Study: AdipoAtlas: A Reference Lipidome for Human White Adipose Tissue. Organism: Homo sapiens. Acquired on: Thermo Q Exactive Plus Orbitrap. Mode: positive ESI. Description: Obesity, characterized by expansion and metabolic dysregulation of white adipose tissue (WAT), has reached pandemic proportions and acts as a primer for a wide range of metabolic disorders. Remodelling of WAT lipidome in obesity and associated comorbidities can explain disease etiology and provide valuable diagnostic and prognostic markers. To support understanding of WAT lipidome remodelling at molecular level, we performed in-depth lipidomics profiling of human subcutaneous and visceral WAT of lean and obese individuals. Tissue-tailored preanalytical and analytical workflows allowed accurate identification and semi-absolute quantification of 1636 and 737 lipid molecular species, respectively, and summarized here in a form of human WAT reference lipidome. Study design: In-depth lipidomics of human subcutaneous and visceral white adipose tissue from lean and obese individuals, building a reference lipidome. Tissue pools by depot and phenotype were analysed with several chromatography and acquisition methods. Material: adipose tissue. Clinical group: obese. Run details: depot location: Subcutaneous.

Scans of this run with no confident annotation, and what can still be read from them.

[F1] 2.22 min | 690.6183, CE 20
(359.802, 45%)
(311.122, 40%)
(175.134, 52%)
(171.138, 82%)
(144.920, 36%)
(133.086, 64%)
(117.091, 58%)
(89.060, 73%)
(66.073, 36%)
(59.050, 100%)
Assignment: Best ion formula, uncertain: C47H80NO2+.
Possible structures for C47H76O2 [M+NH4]+ (probability): CCC=CCC=CCC=CCC=CCCCCCC(=O)OC1CCC2(C)C(=CCC3C2CCC2(C)C(C(C)CCC(C)C(C)C)CCC32)C1: 0.17; SE 29:1/18:4, CCC=CCC=CCC=CCC=CCCCCC(=O)OC1CCC2(C)C(=CCC3C2CCC2(C)C(C(C)CCC(CC)C(C)C)CCC32)C1: 0.08; something else: 0.75
Assigned peaks: 171.138 C10H19O2+; 117.091 C6H13O2+; 59.050 C3H7O+

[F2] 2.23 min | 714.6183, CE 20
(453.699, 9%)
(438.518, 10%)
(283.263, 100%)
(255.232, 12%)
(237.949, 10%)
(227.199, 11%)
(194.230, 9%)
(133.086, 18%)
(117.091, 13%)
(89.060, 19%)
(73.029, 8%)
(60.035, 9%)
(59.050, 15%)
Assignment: Best ion formula, uncertain: C47H81NNaO2+. Another ion of the same compound would help confirm this.
Assigned peaks: 283.263 C18H35O2+; 255.232 C16H31O2+; 227.199 C14H27O2+; 117.091 C6H13O2+; 73.029 C3H5O2+; 59.050 C3H7O+

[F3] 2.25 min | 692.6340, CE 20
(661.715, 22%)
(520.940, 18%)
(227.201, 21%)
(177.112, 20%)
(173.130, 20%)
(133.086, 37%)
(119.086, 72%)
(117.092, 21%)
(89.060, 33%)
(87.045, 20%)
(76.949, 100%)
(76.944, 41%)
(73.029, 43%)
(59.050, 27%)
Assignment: Best ion formula, uncertain: C47H82NO2+.

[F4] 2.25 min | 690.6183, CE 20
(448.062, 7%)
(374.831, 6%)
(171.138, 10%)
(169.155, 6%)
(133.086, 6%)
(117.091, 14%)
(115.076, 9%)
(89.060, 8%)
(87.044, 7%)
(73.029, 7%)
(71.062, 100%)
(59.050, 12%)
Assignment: Best ion formula, uncertain: C47H80NO2+. This scan alone may not settle the call.

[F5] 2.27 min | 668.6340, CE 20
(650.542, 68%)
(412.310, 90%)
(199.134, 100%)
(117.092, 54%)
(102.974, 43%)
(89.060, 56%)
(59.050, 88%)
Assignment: Best ion formula, uncertain: C45H82NO2+.
Assigned peaks: 117.092 C6H13O2+; 59.050 C3H7O+

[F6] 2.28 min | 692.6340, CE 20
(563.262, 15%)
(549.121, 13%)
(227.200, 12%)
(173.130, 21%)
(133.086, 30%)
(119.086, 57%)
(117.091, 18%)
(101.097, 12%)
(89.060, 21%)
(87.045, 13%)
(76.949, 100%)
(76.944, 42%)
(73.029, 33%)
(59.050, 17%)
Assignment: Best ion formula, uncertain: C47H82NO2+.

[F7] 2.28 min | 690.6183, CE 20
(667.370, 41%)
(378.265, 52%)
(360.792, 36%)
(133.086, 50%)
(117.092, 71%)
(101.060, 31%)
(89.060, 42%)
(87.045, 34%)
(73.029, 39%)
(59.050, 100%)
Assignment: Best ion formula, uncertain: C47H80NO2+.
Possible structures for C47H76O2 [M+NH4]+ (probability): CCC=CCC=CCC=CCC=CCCCCCC(=O)OC1CCC2(C)C(=CCC3C2CCC2(C)C(C(C)CCC(C)C(C)C)CCC32)C1: 0.18; SE 29:1/18:4, CCC=CCC=CCC=CCC=CCCCCC(=O)OC1CCC2(C)C(=CCC3C2CCC2(C)C(C(C)CCC(CC)C(C)C)CCC32)C1: 0.08; something else: 0.74
Assigned peaks: 117.092 C6H13O2+; 101.060 C5H9O2+; 87.045 C4H7O2+; 73.029 C3H5O2+; 59.050 C3H7O+

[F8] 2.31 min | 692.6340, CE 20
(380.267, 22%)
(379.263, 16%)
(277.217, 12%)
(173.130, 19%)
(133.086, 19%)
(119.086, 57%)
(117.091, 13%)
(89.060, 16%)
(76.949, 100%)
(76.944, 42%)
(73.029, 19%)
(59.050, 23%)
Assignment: Best ion formula, uncertain: C47H82NO2+.

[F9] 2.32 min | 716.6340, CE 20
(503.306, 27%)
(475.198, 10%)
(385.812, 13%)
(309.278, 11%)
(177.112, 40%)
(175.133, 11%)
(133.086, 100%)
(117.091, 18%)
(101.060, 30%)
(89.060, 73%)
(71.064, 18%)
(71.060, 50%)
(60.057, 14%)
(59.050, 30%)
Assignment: Best ion formula, uncertain: C42H86NO7+. This spectrum alone may not be enough to confirm it.
Assigned peaks: 309.278 C20H37O2+; 117.091 C6H13O2+; 101.060 C5H9O2+; 59.050 C3H7O+

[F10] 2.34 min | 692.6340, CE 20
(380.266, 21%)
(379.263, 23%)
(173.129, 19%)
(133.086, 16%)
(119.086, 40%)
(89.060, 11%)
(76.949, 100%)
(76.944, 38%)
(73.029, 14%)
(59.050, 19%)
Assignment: Best ion formula, uncertain: C47H82NO2+.

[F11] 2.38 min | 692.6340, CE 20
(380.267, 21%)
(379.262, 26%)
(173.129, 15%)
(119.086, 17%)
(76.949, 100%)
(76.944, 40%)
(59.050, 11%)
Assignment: Best ion formula, uncertain: C47H82NO2+.

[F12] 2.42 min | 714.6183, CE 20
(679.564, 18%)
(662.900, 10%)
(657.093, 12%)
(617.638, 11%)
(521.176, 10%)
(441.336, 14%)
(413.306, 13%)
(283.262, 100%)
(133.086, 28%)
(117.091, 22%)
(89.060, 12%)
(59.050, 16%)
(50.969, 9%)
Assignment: Best ion formula, uncertain: C47H81NNaO2+. Another ion of the same compound would help confirm this.
Assigned peaks: 283.262 C18H35O2+; 117.091 C6H13O2+; 59.050 C3H7O+

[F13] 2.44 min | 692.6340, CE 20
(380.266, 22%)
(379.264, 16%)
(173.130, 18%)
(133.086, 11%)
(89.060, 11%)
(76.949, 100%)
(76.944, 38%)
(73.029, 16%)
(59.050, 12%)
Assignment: Best ion formula, uncertain: C47H82NO2+.

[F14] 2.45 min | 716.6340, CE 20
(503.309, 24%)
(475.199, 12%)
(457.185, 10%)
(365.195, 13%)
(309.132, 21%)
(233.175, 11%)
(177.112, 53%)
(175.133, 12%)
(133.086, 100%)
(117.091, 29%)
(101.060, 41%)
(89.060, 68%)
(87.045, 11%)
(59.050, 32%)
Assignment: Best ion formula, uncertain: C42H86NO7+. This spectrum alone may not be enough to confirm it.
Assigned peaks: 117.091 C6H13O2+; 101.060 C5H9O2+; 87.045 C4H7O2+; 59.050 C3H7O+

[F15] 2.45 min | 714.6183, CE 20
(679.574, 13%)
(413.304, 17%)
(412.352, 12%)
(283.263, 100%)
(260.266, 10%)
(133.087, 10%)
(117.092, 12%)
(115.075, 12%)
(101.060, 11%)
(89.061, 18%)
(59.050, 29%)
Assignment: Best ion formula, uncertain: C47H81NNaO2+. Another ion of the same compound would help confirm this.
Assigned peaks: 412.352 C26H47NNaO+; 283.263 C18H35O2+; 117.092 C6H13O2+; 115.075 C6H11O2+; 101.060 C5H9O2+; 59.050 C3H7O+

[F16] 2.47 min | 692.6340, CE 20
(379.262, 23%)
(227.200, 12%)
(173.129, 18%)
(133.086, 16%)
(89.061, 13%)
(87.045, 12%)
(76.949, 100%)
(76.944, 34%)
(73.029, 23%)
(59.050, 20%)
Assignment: Best ion formula, uncertain: C47H82NO2+.

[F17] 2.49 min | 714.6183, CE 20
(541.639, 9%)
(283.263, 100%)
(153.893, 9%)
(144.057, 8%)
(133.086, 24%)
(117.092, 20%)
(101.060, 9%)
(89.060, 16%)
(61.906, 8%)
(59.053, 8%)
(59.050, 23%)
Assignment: Best ion formula, uncertain: C47H81NNaO2+. Another ion of the same compound would help confirm this.
Assigned peaks: 283.263 C18H35O2+; 117.092 C6H13O2+; 101.060 C5H9O2+; 59.050 C3H7O+

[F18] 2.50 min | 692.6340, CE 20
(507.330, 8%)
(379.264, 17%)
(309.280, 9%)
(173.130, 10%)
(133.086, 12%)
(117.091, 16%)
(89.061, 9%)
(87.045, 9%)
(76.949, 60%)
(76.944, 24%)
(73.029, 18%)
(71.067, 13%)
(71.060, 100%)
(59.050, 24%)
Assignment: Best ion formula, uncertain: C47H82NO2+.

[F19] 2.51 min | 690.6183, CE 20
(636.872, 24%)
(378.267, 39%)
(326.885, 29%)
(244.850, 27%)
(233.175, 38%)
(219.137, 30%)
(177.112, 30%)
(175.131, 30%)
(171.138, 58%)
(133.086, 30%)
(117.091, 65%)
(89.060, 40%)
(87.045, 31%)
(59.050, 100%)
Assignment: Best ion formula, uncertain: C47H80NO2+.
Assigned peaks: 219.137 C14H19O2+; 171.138 C10H19O2+; 117.091 C6H13O2+; 87.045 C4H7O2+; 59.050 C3H7O+

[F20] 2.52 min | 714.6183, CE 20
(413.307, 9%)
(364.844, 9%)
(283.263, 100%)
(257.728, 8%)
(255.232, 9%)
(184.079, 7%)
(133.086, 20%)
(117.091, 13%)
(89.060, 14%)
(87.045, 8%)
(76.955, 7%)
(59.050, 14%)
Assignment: Best ion formula, uncertain: C47H81NNaO2+. Another ion of the same compound would help confirm this.
Assigned peaks: 283.263 C18H35O2+; 255.232 C16H31O2+; 117.091 C6H13O2+; 87.045 C4H7O2+; 59.050 C3H7O+

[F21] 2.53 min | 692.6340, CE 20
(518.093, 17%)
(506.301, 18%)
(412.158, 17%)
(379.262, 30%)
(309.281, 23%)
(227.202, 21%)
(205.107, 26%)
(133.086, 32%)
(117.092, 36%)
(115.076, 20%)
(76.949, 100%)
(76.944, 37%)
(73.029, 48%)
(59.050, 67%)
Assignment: Best ion formula, uncertain: C47H82NO2+. This scan alone may not settle the call.

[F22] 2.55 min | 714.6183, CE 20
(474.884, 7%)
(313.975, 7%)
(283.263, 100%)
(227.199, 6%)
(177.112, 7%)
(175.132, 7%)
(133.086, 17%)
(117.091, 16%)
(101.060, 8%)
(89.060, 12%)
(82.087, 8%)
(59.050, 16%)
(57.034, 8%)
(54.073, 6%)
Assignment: Best ion formula, uncertain: C47H81NNaO2+. Another ion of the same compound would help confirm this.
Assigned peaks: 283.263 C18H35O2+; 227.199 C14H27O2+; 117.091 C6H13O2+; 101.060 C5H9O2+; 59.050 C3H7O+; 57.034 C3H5O+

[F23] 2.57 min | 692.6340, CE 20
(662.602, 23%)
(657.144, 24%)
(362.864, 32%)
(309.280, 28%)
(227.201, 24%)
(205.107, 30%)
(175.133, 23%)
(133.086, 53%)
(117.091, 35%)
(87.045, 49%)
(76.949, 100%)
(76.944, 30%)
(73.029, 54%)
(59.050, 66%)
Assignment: Best ion formula, uncertain: C47H82NO2+.

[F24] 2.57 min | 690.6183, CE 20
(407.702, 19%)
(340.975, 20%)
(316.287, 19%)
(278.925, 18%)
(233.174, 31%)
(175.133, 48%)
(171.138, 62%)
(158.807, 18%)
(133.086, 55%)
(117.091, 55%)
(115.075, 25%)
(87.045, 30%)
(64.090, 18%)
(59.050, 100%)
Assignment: Best ion formula, uncertain: C47H80NO2+.
Possible structures for C47H76O2 [M+NH4]+ (probability): CCC=CCC=CCC=CCC=CCCCCCC(=O)OC1CCC2(C)C(=CCC3C2CCC2(C)C(C(C)CCC(C)C(C)C)CCC32)C1: 0.18; SE 29:1/18:4, CCC=CCC=CCC=CCC=CCCCCC(=O)OC1CCC2(C)C(=CCC3C2CCC2(C)C(C(C)CCC(CC)C(C)C)CCC32)C1: 0.08; something else: 0.74
Assigned peaks: 171.138 C10H19O2+; 117.091 C6H13O2+; 115.075 C6H11O2+; 87.045 C4H7O2+; 59.050 C3H7O+

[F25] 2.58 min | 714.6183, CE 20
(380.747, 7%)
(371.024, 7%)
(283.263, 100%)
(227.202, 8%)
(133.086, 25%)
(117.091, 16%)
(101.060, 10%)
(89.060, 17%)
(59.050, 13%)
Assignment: Best ion formula, uncertain: C47H81NNaO2+. Another ion of the same compound would help confirm this.
Assigned peaks: 283.263 C18H35O2+; 227.202 C14H27O2+; 117.091 C6H13O2+; 101.060 C5H9O2+; 59.050 C3H7O+

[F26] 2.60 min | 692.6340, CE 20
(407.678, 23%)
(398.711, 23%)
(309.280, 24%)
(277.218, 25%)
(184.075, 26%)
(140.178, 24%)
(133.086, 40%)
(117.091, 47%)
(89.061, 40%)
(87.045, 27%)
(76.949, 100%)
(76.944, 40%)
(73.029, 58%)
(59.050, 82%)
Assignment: Best ion formula, uncertain: C47H82NO2+.
Assigned peaks: 309.280 C20H37O2+; 277.218 C18H29O2+; 184.075 C12H10NO+; 117.091 C6H13O2+; 87.045 C4H7O2+; 73.029 C3H5O2+; 59.050 C3H7O+

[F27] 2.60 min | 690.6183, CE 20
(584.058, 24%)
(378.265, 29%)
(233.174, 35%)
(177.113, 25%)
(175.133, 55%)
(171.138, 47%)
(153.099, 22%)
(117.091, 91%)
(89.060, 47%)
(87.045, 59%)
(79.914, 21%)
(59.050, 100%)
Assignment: Best ion formula, uncertain: C47H80NO2+.
Possible structures for C47H76O2 [M+NH4]+ (probability): CCC=CCC=CCC=CCC=CCCCCCC(=O)OC1CCC2(C)C(=CCC3C2CCC2(C)C(C(C)CCC(C)C(C)C)CCC32)C1: 0.19; SE 29:1/18:4, CCC=CCC=CCC=CCC=CCCCCC(=O)OC1CCC2(C)C(=CCC3C2CCC2(C)C(C(C)CCC(CC)C(C)C)CCC32)C1: 0.08; something else: 0.73
Assigned peaks: 171.138 C10H19O2+; 117.091 C6H13O2+; 87.045 C4H7O2+; 59.050 C3H7O+

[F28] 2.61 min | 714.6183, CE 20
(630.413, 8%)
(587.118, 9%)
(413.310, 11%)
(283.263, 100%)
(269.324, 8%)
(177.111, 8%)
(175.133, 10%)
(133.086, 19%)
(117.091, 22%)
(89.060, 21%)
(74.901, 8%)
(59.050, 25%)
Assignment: Best ion formula, uncertain: C47H81NNaO2+. Another ion of the same compound would help confirm this.
Assigned peaks: 283.263 C18H35O2+; 117.091 C6H13O2+; 59.050 C3H7O+

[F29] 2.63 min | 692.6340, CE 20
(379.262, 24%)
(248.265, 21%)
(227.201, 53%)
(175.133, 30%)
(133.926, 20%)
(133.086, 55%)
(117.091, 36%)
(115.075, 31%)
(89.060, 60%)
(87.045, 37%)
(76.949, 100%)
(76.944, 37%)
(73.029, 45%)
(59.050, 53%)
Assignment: Best ion formula, uncertain: C47H82NO2+.
Possible structures for C47H78O2 [M+NH4]+ (probability): CCCCCC=CCC=CCC=CCC=CCCCC(=O)OC1CCC2(C)C(CCC3C2CCC2(C)C(C(C)CCCC(C)C)CCC32)C1: 0.13; CCCCCC=CCC=CCC=CCCCCC(=O)OC1CCC2(C)C(=CCC3C2CCC2(C)C(C(C)CCC(CC)C(C)C)CCC32)C1: 0.05; something else: 0.82
Assigned peaks: 379.262 C26H35O2+; 227.201 C14H27O2+; 117.091 C6H13O2+; 115.075 C6H11O2+; 87.045 C4H7O2+; 73.029 C3H5O2+; 59.050 C3H7O+
